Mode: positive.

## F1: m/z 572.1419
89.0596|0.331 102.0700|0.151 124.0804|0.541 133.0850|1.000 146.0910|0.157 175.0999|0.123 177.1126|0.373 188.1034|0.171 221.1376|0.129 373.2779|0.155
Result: Low-mass fragments fit 89.0596 C4H9O2+. Often a marker: 89.0596 (polyethylene glycol unit); isomers are possible. No formula scored well. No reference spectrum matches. tR 250 s.

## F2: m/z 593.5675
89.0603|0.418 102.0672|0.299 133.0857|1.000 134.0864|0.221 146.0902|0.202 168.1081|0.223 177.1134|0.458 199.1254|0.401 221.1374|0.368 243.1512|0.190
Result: Low-mass fragments fit 89.0603 C4H9O2+. Often a marker: 89.0603 (polyethylene glycol unit); isomers are possible. No formula scored well. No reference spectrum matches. tR 253 s.

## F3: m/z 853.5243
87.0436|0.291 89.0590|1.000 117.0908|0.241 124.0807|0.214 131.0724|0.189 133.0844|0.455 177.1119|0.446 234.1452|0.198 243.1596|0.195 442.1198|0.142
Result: Low-mass fragments fit 89.0590 C4H9O2+, 87.0436 C4H7O2+. Often a marker: 89.0590 (polyethylene glycol unit); isomers are possible. No formula scored well. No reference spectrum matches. tR 257 s.

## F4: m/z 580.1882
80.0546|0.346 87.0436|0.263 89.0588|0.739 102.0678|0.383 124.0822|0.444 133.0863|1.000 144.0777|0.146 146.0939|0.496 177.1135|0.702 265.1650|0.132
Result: Low-mass fragments fit 89.0588 C4H9O2+, 87.0436 C4H7O2+. Often a marker: 89.0588 (polyethylene glycol unit); isomers are possible. No formula scored well. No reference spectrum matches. tR 259 s.

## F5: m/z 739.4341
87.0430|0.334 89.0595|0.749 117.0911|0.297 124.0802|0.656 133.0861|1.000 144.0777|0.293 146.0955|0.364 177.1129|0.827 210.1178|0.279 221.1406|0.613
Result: Low-mass fragments fit 89.0595 C4H9O2+, 87.0430 C4H7O2+. Often a marker: 89.0595 (polyethylene glycol unit); isomers are possible. No formula scored well. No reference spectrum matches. tR 259 s.

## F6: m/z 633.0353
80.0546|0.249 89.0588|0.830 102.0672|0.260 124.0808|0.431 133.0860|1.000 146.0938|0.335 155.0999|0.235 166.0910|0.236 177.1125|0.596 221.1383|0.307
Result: Low-mass fragments fit 89.0588 C4H9O2+. Often a marker: 89.0588 (polyethylene glycol unit); isomers are possible. No formula scored well. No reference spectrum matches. tR 260 s.

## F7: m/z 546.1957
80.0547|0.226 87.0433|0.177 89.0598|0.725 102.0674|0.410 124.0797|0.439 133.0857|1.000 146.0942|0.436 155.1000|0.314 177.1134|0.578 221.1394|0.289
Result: Low-mass fragments fit 89.0598 C4H9O2+, 87.0433 C4H7O2+. Often a marker: 89.0598 (polyethylene glycol unit); isomers are possible. No formula scored well. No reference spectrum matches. tR 261 s.

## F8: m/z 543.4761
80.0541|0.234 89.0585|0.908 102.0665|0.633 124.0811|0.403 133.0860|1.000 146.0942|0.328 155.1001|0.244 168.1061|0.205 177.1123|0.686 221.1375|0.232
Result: Low-mass fragments fit 89.0585 C4H9O2+. Often a marker: 89.0585 (polyethylene glycol unit); isomers are possible. No formula scored well. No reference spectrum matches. tR 261 s.

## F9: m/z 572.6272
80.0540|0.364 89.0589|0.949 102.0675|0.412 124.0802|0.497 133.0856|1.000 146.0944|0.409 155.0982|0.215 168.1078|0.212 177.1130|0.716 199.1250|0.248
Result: Low-mass fragments fit 89.0589 C4H9O2+. Often a marker: 89.0589 (polyethylene glycol unit); isomers are possible. No formula scored well. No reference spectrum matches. tR 262 s.

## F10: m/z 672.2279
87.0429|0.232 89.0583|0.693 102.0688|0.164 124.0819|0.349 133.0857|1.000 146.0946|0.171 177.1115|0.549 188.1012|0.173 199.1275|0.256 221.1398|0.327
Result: Low-mass fragments fit 87.0429 C4H7O2+. No formula scored well. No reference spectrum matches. tR 262 s.

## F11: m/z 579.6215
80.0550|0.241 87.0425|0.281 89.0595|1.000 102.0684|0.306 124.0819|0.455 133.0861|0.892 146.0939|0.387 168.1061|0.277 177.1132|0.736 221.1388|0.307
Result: Low-mass fragments fit 89.0595 C4H9O2+. Often a marker: 89.0595 (polyethylene glycol unit); isomers are possible. No formula scored well. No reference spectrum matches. tR 263 s.

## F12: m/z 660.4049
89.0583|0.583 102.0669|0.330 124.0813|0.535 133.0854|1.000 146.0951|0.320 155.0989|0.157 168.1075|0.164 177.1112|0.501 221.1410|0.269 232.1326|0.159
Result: No formula scored well. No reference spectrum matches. tR 263 s.

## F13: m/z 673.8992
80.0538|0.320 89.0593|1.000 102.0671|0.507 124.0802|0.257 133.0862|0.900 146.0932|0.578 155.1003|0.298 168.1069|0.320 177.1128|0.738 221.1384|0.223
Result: Low-mass fragments fit 89.0593 C4H9O2+. Often a marker: 89.0593 (polyethylene glycol unit); isomers are possible. No formula scored well. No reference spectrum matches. tR 263 s.

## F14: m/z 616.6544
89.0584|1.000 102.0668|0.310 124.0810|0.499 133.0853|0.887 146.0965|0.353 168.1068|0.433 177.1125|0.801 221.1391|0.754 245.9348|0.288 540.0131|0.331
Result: Low-mass fragments fit 146.0965 C10H12N+. No formula scored well. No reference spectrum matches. tR 265 s.

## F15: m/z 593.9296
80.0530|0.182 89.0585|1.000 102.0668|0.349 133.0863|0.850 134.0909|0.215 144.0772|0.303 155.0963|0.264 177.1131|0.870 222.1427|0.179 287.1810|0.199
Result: Low-mass fragments fit 89.0585 C4H9O2+. Often a marker: 89.0585 (polyethylene glycol unit); isomers are possible. No formula scored well. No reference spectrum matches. tR 265 s.

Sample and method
Organism: Homo sapiens
Mass spectrometer: impact
Extract: ethanol-water (9:1)
Material: feces
Time: day 18
Method: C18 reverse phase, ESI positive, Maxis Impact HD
Clinical group: healthy
Title: Malawi Legume Study
Tags: Stool, metabolomics
Repository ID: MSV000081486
